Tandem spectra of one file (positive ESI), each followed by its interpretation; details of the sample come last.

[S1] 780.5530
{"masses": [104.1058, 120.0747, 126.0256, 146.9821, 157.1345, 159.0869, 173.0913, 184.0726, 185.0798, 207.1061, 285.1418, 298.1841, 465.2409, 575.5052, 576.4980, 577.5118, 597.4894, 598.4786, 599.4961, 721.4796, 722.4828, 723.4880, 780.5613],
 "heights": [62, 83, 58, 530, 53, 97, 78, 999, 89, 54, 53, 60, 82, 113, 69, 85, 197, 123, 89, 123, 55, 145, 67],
 "ann": ["C5H14NO+", "", "", "", "", "", "C10H14NaO+", "", "C9H13O4+", "", "", "", "", "C37H67O4+", "", "", "C39H65O4+", "", "", "C39H71NaO8P+", "", "C39H73NaO8P+", ""]}
Result: Tentative composition C42H80NNaO8P+. Class: Glycerophospholipids. tR 6.0 min.

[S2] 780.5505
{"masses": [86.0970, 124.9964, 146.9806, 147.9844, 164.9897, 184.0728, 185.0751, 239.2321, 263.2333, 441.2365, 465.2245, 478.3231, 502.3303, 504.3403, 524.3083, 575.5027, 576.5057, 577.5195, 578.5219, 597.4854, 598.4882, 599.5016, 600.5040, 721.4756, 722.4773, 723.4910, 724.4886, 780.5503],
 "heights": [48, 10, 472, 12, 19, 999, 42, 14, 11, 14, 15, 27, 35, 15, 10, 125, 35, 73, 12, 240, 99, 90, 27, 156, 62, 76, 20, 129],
 "ann": ["C5H12N+", "", "C2H5NaO4P+", "", "", "", "", "", "", "", "", "", "", "", "", "", "", "", "", "", "", "", "", "C39H71NaO8P+", "", "C39H73NaO8P+", "", "C42H80NNaO8P+ (precursor)"]}
Result: Tentative composition C42H80NNaO8P+. Class: Glycerophospholipids. tR 7.5 min.

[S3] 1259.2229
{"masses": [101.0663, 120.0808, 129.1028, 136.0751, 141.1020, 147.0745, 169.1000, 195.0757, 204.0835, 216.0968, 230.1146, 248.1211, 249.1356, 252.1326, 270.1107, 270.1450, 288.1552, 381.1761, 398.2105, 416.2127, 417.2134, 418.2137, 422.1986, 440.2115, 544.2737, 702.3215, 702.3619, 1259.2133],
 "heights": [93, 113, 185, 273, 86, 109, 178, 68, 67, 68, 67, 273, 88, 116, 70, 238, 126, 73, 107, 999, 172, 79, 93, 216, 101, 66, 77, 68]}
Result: By mass alone: 147.0745 C5H11N2O3+, 129.1028 C6H13N2O+, 120.0808 C8H10N+. Formula: undetermined. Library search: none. tR 5.9 min.

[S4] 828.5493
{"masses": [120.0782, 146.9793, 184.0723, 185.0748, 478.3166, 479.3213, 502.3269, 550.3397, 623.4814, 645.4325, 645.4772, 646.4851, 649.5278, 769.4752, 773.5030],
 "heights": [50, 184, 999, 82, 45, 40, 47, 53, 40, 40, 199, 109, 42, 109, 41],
 "ann": ["C6H11NNa+", "", "", "", "", "C26H49NaO4P+", "", "", "", "", "", "", "", "C43H71NaO8P+", ""]}
Result: Tentative composition C46H80NNaO8P+. Class: Glycerophospholipids. tR 6.8 min.

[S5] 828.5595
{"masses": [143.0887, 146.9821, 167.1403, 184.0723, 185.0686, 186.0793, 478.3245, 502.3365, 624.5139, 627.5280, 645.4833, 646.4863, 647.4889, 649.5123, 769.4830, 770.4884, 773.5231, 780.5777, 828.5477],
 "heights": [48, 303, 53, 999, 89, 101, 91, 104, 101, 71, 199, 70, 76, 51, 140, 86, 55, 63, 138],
 "ann": ["", "C4H4O4P+", "", "", "", "", "", "", "", "", "", "", "", "", "C45H70O8P+", "", "", "", "C48H79NO8P+ (precursor)"]}
Result: Tentative composition C48H79NO8P+. A better scan would help confirm this. tR 6.9 min.

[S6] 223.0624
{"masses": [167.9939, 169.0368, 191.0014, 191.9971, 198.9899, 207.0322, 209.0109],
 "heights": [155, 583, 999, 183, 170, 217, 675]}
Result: Likely metal adduct ion. tR 4.8 min.

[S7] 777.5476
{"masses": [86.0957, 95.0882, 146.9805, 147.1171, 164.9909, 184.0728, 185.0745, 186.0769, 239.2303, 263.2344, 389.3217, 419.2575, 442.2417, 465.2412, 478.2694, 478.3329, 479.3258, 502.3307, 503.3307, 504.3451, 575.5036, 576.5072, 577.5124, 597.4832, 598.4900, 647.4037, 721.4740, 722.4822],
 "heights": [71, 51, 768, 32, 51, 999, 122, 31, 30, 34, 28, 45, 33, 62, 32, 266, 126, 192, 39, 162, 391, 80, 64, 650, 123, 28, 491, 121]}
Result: Mass differences fit C6H12O6 to 597.4832. By mass alone: 86.0957 C5H12N+. Formula: undetermined. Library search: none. tR 7.3 min.

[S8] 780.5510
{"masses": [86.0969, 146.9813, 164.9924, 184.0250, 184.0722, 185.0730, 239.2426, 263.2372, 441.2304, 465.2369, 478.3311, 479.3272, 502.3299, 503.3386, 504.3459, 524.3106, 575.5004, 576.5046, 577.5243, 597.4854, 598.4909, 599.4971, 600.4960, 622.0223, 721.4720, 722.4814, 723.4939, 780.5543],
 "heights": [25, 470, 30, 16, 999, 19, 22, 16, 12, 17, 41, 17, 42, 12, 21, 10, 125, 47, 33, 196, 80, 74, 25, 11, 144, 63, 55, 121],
 "ann": ["", "C2H5NaO4P+", "", "", "", "", "", "", "", "", "", "", "", "", "", "", "", "", "", "", "", "", "", "", "C39H71NaO8P+", "", "C39H73NaO8P+", "C42H80NNaO8P+ (precursor)"]}
Result: Tentative composition C42H80NNaO8P+. Class: Glycerophospholipids. tR 6.9 min.

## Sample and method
MS platform: maXis
Sample: run type: blank
Study: S aureus infection biomarkers
Keywords: GNPS, Metabolomics, plasma, human
